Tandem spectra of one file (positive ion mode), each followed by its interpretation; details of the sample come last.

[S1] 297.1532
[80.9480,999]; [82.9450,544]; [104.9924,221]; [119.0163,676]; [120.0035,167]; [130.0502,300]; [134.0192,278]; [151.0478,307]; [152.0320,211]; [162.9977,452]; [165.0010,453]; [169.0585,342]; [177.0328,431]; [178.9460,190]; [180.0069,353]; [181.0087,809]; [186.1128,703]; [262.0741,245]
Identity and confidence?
Small ions: 130.0502 C5H8NO3+. Elutes at 0.3 min.

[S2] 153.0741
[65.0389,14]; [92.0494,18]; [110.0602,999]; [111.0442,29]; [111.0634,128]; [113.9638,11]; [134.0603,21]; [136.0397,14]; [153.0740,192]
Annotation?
[M+H]+ of C8H9NO2, probably Acetaminophen, CC(=O)Nc1ccc(O)cc1. What was isolated is the M+1 isotope of that ion. (p = 0.85). Elutes at 0.7 min.

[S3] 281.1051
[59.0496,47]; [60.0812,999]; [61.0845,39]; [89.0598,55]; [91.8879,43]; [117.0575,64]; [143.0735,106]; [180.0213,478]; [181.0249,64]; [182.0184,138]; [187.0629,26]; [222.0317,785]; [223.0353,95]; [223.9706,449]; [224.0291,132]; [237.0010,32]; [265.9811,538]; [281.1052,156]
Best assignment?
Likely formula C14H18ClN2O2 ([M]+, ion C14H18ClN2O2+). (p = 0.80). Elutes at 2.6 min.
Chance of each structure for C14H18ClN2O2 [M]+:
C[N+](C)(C)C(Cc1c[nH]c2ccc(Cl)cc12)C(=O)O (in silico): 0.08
C[N+](C)(C)C(Cc1c[nH]c2c(Cl)cccc12)C(=O)O (in silico): 0.08
other: 0.84
Peak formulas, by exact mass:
281.1052 C14H18ClN2O2+ (precursor)
222.0317 C11H9ClNO2+ (C3H9N lost)
180.0213 C9H7ClNO+
143.0735 C10H9N+•
60.0812 C3H10N+
59.0496 C3H7O+

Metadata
Source: Homo sapiens
Instrument: Q Exactive
Study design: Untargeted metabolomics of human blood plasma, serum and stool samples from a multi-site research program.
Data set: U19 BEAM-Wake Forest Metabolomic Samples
